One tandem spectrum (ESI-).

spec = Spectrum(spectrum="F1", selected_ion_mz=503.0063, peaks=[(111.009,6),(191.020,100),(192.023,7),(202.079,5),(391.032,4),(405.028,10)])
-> Mass differences fit H3PO4 to 405.028. Low-mass fragments fit 111.009 C5H3O3-. No formula scored well. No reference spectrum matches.
